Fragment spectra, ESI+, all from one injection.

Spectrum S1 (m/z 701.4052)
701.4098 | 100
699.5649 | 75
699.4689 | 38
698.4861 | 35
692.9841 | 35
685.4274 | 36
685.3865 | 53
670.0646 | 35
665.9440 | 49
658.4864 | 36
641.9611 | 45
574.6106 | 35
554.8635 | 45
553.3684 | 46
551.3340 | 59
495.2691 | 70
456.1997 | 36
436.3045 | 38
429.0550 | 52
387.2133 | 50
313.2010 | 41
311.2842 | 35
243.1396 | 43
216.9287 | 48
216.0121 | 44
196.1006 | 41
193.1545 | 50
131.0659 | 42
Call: Best ion formula, uncertain: C42H63KO4P+. This ion alone may not settle the call. Much of the strong signal is not assigned to this ion. Elutes at 8.4 min.

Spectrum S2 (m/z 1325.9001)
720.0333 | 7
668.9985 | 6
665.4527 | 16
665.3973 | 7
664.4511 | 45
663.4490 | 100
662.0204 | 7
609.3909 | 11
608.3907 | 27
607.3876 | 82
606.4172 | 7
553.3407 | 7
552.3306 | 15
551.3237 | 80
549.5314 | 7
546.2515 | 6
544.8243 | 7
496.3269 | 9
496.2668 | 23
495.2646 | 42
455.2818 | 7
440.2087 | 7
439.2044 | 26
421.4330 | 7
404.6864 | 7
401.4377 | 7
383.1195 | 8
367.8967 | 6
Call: Best ion formula, uncertain: C84H127O8P2+. This ion alone may not settle the call. Much of the strong signal is not assigned to this ion. Elutes at 8.5 min.

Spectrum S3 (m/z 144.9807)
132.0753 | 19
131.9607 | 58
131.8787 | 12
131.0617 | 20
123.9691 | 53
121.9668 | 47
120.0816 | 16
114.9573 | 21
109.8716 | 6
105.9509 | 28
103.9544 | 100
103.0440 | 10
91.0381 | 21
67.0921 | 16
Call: Likely inorganic or metal-containing ion. This scan alone may not settle the call. Elutes at 8.8 min.

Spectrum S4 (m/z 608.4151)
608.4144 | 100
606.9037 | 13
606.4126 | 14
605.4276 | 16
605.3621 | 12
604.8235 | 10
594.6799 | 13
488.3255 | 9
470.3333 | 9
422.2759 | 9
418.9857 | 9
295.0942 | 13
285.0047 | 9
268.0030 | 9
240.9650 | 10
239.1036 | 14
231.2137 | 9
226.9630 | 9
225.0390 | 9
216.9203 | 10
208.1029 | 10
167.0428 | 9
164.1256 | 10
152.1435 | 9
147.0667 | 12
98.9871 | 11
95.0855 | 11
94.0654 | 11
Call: Best ion formula, uncertain: C36H60NNaO3P+. This ion alone may not settle the call. Elutes at 8.8 min.

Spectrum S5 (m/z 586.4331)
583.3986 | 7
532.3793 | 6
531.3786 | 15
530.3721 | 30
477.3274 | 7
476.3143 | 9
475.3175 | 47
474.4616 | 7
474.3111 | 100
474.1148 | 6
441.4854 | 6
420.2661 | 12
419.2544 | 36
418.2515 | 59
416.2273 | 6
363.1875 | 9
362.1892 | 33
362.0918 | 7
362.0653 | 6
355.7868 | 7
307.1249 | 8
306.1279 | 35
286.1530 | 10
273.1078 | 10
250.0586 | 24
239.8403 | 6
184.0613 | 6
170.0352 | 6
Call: C36H61NO3P+; most likely C36H60NO3P as [M+H]+. No structure assigned. Class: Benzene and substituted derivatives. Elutes at 8.9 min.
Annotated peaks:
- m/z 286.1530 C14H25NO3P+
- m/z 362.1892 C20H29NO3P+
- m/z 418.2515 C24H37NO3P+
- m/z 420.2661 C24H39NO3P+
- m/z 474.3111 C28H45NO3P+
- m/z 530.3721 C32H53NO3P+ (C4H8 lost)
Chance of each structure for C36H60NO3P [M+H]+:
- CCCCN(CCCC)P(=O)(Oc1ccc(C(C)(C)C)cc1C(C)(C)C)Oc1ccc(C(C)(C)C)cc1C(C)(C)C (in silico): 11%
- CC(C)(C)c1cc(C(C)(C)C)c(OP(N)(=O)Oc2c(C(C)(C)C)cc(C(C)(C)C)cc2C(C)(C)C)c(C(C)(C)C)c1 (in silico): 3%
- not listed: 86%

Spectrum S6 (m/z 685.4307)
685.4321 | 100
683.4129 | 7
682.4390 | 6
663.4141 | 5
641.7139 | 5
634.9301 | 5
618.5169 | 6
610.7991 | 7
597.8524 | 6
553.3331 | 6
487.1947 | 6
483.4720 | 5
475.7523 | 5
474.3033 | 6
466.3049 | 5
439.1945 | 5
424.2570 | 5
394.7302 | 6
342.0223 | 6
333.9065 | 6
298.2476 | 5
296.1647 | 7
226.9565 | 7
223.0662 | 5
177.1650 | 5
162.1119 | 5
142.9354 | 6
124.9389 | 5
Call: Best ion formula, uncertain: C42H63NaO4P+. This ion alone may not settle the call. Elutes at 9.0 min.

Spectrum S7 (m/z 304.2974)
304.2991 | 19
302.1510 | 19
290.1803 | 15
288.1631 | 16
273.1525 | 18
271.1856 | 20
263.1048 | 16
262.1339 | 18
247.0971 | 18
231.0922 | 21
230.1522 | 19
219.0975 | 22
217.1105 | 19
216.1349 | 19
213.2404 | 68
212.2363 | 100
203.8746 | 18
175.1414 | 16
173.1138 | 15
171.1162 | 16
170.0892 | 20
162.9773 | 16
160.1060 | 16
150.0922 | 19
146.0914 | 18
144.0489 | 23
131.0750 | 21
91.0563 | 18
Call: Best ion formula, uncertain: C21H38N+. This scan alone may not settle the call. Much of the strong signal is not assigned to this ion. Elutes at 9.0 min.

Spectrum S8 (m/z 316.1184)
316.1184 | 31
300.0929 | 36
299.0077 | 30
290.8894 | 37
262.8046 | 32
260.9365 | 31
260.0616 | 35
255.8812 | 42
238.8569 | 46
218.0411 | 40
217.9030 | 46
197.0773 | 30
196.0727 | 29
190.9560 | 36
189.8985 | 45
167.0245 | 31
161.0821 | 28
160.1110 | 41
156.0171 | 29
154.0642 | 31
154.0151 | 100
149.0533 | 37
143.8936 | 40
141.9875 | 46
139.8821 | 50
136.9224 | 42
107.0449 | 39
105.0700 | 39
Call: Tentatively Bumetrizole, Cc1cc(-n2nc3ccc(Cl)cc3n2)c(O)c(C(C)(C)C)c1 (C17H18ClN3O, [M+H]+). Much of the strong signal is not assigned to this ion. Elutes at 9.8 min.

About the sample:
Acquired on: maXis
Run details: run type: standard; extract: methanol; dose: 10 µM
Study: NIH Pharmacologically Active Library
